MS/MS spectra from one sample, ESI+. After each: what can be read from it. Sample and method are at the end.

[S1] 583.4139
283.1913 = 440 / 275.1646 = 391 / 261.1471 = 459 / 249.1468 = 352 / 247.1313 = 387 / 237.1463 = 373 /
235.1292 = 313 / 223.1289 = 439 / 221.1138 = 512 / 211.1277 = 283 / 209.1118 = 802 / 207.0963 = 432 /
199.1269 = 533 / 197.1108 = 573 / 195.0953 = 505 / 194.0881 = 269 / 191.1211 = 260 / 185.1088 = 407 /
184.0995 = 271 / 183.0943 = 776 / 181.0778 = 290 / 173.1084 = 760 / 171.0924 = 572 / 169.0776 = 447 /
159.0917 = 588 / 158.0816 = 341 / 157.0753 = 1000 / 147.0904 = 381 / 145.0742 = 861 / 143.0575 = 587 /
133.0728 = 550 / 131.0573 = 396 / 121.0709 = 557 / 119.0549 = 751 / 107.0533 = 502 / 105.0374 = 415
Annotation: Small ions: 158.0816 C7H12NO3+. It comes off at 8.2 min.

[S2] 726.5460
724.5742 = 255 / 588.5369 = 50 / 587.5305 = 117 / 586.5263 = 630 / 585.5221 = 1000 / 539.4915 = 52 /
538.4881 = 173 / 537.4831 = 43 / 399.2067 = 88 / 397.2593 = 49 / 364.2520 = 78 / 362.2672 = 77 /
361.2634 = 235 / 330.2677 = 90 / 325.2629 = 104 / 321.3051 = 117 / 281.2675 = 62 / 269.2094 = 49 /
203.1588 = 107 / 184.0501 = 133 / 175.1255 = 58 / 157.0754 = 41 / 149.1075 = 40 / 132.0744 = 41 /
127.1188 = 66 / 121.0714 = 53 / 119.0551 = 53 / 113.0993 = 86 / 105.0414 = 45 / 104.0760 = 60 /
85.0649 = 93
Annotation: The ion is C41H77NO7P+. A better scan would help confirm this. It comes off at 8.6 min.

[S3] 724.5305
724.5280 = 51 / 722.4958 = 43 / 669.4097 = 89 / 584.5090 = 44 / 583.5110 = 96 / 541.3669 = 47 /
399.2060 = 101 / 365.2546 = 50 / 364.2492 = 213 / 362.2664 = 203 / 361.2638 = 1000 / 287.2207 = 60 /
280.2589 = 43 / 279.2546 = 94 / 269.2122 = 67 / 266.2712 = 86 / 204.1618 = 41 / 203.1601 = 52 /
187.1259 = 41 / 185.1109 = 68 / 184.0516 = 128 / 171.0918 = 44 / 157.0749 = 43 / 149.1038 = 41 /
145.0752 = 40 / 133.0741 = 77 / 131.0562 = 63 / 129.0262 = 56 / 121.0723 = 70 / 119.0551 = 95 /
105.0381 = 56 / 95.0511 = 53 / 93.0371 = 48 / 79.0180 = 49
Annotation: Tentative composition C41H75NO7P+. A better scan would help confirm this. It comes off at 8.0 min.

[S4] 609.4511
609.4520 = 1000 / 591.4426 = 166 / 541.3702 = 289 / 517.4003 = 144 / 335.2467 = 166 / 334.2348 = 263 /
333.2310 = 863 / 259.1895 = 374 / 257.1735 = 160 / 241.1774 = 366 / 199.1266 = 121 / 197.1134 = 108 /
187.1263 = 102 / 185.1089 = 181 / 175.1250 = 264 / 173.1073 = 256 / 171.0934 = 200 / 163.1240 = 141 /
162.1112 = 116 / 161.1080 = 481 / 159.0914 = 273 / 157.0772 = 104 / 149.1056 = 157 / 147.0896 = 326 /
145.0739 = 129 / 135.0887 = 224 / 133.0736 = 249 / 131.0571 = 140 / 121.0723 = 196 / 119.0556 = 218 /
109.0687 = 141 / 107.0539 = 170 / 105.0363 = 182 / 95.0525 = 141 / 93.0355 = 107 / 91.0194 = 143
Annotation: Small ions: 173.1073 C11H13N2+. It comes off at 8.0 min.

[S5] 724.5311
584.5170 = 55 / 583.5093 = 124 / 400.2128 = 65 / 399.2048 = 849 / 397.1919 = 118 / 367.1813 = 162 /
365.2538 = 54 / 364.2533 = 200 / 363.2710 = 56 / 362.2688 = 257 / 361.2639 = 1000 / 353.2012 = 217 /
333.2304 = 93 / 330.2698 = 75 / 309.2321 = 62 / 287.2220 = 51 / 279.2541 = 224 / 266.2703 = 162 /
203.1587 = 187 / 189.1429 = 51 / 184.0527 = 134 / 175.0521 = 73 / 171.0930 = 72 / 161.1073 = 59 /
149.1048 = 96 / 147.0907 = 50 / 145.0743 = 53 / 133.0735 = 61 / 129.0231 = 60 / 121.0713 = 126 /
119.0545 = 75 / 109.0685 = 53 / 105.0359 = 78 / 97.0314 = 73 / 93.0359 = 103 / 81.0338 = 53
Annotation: Precursor loses C2H8NO4P to 583.5093. Tentative composition C41H75NO7P+. A better scan would help confirm this. It comes off at 7.9 min.

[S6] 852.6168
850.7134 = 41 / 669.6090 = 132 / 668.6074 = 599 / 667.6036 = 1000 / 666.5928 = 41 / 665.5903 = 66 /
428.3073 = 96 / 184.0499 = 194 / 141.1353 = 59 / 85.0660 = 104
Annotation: Tentative composition C48H87NO9P+. It comes off at 8.6 min.

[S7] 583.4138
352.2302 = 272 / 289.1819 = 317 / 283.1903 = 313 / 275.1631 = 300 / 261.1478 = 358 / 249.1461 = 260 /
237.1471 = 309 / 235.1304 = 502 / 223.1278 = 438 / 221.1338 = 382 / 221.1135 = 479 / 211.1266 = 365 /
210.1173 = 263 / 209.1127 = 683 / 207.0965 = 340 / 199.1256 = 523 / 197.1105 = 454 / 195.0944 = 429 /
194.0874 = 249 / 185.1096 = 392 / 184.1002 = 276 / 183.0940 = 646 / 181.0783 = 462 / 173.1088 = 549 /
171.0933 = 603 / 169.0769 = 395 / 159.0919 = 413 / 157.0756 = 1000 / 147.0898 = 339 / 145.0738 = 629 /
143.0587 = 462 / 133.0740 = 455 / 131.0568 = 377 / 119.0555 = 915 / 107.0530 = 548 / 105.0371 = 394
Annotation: Small ions: 157.0756 C10H9N2+. It comes off at 8.5 min.

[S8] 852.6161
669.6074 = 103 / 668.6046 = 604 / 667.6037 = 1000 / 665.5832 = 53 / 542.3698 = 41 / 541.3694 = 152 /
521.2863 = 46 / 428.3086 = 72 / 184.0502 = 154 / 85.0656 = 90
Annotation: Tentative composition C48H87NO9P+. It comes off at 8.0 min.

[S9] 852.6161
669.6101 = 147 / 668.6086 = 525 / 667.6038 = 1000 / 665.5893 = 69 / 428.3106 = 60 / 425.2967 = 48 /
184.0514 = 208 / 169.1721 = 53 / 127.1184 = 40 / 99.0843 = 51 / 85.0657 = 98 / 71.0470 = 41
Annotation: Tentative composition C48H87NO9P+. It comes off at 8.1 min.

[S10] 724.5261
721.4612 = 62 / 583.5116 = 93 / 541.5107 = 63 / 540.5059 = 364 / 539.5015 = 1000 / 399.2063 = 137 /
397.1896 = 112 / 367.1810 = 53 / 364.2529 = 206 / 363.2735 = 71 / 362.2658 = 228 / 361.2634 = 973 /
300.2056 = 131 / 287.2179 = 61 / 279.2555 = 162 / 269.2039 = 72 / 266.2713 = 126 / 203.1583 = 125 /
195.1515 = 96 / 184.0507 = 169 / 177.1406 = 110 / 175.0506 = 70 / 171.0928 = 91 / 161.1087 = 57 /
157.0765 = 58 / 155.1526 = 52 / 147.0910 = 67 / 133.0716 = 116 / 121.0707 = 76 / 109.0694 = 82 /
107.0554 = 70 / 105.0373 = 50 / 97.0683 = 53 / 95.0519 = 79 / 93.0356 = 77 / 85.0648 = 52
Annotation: Tentative composition C41H75NO7P+. A better scan would help confirm this. It comes off at 8.2 min.

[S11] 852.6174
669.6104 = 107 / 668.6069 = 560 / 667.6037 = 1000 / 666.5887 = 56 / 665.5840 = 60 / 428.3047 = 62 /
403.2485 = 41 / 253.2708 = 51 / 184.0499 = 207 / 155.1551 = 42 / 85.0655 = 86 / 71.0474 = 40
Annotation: Tentative composition C48H87NO9P+. It comes off at 8.1 min.

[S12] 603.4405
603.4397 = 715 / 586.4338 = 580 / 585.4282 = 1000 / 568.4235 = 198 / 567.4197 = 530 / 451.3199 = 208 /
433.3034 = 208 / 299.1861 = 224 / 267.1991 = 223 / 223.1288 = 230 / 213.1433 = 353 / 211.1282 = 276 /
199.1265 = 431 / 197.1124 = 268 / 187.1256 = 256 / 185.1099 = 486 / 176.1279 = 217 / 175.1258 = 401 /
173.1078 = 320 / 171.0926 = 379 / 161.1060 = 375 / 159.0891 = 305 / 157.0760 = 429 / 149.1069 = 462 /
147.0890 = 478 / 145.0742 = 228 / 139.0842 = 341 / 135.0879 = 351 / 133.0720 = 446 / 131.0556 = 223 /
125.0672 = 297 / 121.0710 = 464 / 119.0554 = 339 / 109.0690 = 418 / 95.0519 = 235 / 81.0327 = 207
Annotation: Precursor loses H2O to 585.4282, 2 H2O to 567.4197. Small ions: 173.1078 C11H13N2+, 157.0760 C10H9N2+, 149.1069 C9H13N2+. It comes off at 8.1 min.

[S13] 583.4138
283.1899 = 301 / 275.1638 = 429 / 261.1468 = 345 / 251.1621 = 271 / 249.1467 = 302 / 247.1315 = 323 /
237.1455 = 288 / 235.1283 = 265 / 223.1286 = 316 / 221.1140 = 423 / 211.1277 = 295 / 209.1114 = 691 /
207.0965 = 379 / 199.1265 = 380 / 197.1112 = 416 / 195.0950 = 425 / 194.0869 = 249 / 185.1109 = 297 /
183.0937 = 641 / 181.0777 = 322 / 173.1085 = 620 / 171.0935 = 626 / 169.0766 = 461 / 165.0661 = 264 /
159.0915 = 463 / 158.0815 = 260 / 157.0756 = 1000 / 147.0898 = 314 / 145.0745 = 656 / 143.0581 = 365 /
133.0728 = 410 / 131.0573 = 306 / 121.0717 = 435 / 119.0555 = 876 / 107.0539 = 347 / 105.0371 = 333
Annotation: Small ions: 169.0766 C11H9N2+, 157.0756 C10H9N2+. It comes off at 8.2 min.

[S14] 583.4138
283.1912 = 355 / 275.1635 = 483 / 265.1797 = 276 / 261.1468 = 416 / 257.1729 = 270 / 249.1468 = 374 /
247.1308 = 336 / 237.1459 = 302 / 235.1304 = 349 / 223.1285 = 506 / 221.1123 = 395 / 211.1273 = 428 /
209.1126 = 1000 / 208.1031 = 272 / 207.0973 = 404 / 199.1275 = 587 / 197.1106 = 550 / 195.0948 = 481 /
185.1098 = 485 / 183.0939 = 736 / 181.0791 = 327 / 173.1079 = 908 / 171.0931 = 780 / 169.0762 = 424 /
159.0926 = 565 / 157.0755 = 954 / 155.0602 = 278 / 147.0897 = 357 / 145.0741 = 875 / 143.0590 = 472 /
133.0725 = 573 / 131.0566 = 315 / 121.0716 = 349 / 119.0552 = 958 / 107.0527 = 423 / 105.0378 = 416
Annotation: Small ions: 173.1079 C11H13N2+, 157.0755 C10H9N2+. It comes off at 8.2 min.

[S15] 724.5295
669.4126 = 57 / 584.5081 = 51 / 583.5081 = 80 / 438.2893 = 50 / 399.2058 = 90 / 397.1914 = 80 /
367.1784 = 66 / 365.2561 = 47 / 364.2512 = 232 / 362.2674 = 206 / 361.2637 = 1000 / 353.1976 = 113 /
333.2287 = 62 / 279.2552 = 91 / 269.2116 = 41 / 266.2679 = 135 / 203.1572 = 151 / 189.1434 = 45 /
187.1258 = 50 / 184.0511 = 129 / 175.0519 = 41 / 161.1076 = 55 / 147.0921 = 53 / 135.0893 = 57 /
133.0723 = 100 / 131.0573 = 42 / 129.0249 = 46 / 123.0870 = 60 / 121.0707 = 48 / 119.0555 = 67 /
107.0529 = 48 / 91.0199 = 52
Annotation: Tentative composition C41H75NO7P+. A better scan would help confirm this. It comes off at 8.1 min.

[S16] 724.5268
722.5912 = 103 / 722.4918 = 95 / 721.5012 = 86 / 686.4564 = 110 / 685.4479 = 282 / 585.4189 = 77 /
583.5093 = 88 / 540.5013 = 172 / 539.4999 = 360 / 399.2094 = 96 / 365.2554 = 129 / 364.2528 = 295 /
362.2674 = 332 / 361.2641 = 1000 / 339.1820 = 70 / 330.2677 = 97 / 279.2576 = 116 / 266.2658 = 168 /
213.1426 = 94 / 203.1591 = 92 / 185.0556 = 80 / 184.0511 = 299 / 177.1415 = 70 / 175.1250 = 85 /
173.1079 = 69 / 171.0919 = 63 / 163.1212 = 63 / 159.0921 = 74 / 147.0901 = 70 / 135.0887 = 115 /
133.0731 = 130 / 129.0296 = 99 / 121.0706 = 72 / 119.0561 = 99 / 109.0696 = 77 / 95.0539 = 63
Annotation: Small ions: 173.1079 C11H13N2+, 171.0919 C11H11N2+. It comes off at 8.2 min.

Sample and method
Source: Sarcophyton glaucum
MS platform: maXis
Sample metadata: material: soft coral crude extract; strain: S. glaucum clade F; extract: dichloromethane-methanol (1:1); method: C18 reverse phase, ESI positive, maXis; latitude and longitude as deposited: 7.70 N, 134.56 E
Title: Sarcophyton coral samples from Palau
